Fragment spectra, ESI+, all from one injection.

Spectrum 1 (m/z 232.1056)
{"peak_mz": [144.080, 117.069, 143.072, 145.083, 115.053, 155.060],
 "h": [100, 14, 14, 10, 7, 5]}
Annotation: Low-mass fragments fit 117.069 C9H9+, 115.053 C9H7+. Formula: undetermined. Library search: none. Eluted at 4.0 min.

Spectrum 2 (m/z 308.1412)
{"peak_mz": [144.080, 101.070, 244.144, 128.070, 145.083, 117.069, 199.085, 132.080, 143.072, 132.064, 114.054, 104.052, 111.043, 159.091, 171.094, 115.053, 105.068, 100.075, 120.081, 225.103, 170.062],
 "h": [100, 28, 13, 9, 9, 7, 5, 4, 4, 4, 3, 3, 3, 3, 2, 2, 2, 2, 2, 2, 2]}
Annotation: Low-mass fragments fit 128.070 C6H10NO2+, 117.069 C9H9+, 101.070 C4H9N2O+. Ranked ion formulas (unconfirmed): C15H22N3O2S+, score 0.42. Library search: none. Eluted at 4.1 min.

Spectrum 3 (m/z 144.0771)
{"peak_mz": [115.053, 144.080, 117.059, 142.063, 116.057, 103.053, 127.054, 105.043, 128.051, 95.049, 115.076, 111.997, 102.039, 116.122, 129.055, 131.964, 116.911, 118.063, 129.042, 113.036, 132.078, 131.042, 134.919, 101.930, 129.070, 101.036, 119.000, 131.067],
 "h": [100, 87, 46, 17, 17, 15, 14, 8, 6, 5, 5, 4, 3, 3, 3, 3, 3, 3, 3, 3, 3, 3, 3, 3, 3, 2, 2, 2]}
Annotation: Formula: undetermined. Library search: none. Eluted at 4.1 min.

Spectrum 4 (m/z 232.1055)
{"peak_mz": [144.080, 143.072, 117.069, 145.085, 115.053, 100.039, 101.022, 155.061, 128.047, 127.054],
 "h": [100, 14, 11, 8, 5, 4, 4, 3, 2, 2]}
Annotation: Low-mass fragments fit 117.069 C9H9+. Formula: undetermined. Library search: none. Eluted at 4.1 min.

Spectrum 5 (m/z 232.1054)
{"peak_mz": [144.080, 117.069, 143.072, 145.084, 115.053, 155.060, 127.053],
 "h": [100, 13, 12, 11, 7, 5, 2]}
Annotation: Low-mass fragments fit 117.069 C9H9+, 115.053 C9H7+. Formula: undetermined. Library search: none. Eluted at 3.9 min.

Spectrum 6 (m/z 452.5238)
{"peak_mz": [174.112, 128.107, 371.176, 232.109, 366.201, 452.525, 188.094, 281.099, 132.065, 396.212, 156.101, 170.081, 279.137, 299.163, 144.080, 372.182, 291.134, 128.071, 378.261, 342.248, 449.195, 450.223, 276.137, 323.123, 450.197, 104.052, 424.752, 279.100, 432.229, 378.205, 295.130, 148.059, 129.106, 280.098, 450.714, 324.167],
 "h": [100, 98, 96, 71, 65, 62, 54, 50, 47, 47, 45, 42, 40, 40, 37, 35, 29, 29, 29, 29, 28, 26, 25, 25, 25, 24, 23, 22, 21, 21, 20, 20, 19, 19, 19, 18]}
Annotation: Low-mass fragments fit 156.101 C8H14NO2+, 132.065 C5H10NO3+. Formula: undetermined. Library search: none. Eluted at 3.9 min.

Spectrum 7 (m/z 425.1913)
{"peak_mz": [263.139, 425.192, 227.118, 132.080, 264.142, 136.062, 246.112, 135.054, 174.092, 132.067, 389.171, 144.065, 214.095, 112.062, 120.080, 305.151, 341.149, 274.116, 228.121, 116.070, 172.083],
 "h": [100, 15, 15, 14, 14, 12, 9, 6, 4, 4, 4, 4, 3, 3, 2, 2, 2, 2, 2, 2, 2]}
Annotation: Ion formula probably C20H29N2O8+. This scan alone may not settle the call. Eluted at 4.1 min.

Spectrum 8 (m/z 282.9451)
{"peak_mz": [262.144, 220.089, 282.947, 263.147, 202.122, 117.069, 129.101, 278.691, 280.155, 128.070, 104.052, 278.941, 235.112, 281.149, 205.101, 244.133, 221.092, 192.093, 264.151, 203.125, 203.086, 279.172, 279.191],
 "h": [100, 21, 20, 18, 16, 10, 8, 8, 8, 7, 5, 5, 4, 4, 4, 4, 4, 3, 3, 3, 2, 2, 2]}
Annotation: Formula: undetermined. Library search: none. Eluted at 3.8 min.

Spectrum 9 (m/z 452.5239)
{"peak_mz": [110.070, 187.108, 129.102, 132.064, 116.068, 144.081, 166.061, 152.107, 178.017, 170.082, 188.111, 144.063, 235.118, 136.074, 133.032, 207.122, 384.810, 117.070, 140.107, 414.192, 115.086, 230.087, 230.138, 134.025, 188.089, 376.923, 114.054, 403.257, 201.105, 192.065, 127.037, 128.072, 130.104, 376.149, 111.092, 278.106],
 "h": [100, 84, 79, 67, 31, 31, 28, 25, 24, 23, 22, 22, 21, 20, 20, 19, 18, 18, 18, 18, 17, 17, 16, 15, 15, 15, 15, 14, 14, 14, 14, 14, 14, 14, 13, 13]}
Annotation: Low-mass fragments fit 132.064 C5H10NO3+, 115.086 C5H11N2O+, 114.054 C5H8NO2+, 111.092 C6H11N2+, 110.070 C5H8N3+. Formula: undetermined. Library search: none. Eluted at 3.8 min.

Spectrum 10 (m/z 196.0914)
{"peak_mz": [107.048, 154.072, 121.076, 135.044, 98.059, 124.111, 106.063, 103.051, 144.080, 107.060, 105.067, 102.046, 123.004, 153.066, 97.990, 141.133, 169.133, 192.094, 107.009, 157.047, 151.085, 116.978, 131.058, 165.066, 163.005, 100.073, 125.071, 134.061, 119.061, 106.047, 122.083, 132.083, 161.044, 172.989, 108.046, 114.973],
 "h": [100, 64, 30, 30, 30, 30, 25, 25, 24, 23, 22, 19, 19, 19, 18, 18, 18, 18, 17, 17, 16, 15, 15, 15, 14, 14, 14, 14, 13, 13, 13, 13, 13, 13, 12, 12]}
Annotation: Formula: undetermined. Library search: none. Eluted at 3.9 min.

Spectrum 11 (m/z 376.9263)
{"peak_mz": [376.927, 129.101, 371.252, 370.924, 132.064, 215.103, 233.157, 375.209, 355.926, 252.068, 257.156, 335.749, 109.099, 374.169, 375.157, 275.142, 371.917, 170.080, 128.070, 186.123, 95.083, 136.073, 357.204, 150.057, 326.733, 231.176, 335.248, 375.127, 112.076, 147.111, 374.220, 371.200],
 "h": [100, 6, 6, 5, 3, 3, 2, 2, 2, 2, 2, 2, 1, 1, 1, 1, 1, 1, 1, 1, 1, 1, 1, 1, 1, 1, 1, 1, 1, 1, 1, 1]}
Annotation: Low-mass fragments fit 170.080 C8H12NO3+, 147.111 C6H15N2O2+, 132.064 C5H10NO3+, 128.070 C6H10NO2+. Formula: undetermined. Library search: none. Eluted at 3.7 min.

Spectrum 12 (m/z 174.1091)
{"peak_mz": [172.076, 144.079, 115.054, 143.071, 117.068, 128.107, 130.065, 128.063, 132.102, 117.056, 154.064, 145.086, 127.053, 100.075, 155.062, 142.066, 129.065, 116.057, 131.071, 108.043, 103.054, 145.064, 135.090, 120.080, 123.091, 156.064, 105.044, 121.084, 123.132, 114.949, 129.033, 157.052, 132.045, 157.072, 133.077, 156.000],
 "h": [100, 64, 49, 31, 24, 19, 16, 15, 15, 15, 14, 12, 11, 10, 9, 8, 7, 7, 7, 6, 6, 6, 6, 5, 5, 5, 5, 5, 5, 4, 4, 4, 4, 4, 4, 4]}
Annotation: Low-mass fragments fit 100.075 C5H10NO+. Formula: undetermined. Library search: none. Eluted at 4.0 min.

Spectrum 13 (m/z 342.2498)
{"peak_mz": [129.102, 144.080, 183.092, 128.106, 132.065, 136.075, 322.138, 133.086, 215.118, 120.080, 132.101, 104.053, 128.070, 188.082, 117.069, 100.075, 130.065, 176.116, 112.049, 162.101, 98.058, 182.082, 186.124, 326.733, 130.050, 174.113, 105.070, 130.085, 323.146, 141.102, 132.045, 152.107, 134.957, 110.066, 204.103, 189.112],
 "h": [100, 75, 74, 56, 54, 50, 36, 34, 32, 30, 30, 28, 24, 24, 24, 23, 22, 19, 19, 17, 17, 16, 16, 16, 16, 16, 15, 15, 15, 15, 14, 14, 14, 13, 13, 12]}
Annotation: Low-mass fragments fit 162.101 C9H12N3+, 132.101 C6H14NO2+, 130.085 C6H12NO2+, 128.070 C6H10NO2+, 120.080 C8H10N+, 117.069 C9H9+, 112.049 C4H6N3O+, 105.070 C8H9+, 100.075 C5H10NO+. Formula: undetermined. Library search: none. Eluted at 3.8 min.

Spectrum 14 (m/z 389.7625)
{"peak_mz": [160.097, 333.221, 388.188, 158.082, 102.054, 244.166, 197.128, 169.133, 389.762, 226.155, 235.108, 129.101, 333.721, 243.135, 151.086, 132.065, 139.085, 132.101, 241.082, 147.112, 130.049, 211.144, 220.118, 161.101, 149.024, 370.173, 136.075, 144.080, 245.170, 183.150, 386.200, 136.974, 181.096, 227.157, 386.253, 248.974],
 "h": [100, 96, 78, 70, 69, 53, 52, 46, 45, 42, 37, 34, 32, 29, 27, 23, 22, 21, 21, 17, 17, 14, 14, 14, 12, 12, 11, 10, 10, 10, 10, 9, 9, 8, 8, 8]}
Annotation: Low-mass fragments fit 139.085 C7H11N2O+, 136.075 C8H10NO+, 132.101 C6H14NO2+, 132.065 C5H10NO3+, 130.049 C5H8NO3+, 102.054 C4H8NO2+. Formula: undetermined. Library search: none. Eluted at 3.7 min.

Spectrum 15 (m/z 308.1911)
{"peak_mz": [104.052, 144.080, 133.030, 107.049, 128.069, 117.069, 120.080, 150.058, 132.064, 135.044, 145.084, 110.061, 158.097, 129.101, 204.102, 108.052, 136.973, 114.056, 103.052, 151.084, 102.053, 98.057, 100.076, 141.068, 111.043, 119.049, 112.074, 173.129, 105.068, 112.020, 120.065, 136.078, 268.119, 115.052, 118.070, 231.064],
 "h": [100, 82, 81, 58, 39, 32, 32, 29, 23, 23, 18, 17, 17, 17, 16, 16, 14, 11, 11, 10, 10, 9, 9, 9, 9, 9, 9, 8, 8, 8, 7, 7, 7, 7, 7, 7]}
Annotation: Low-mass fragments fit 132.064 C5H10NO3+, 107.049 C7H7O+. Formula: undetermined. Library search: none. Eluted at 3.8 min.

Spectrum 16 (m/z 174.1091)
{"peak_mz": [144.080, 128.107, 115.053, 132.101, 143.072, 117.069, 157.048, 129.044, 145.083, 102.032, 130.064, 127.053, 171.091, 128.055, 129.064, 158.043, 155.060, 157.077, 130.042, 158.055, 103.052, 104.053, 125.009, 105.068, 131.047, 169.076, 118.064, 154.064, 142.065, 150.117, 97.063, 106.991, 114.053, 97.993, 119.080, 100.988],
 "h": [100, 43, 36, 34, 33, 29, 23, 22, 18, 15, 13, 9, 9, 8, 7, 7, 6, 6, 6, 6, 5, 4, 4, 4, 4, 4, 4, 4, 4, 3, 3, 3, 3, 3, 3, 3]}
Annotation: Low-mass fragments fit 132.101 C6H14NO2+. Formula: undetermined. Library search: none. Eluted at 3.8 min.

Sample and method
Sample origin: Photorhabdus or Xenorhabdus
Mass spectrometer: impact
Preparation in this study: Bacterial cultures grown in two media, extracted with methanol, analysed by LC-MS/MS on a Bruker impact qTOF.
Material: bacterial culture extract
Extract: methanol
Method: Bruker impact qTOF LC-MS/MS
Title: PhotoXeno Thai screen
MassIVE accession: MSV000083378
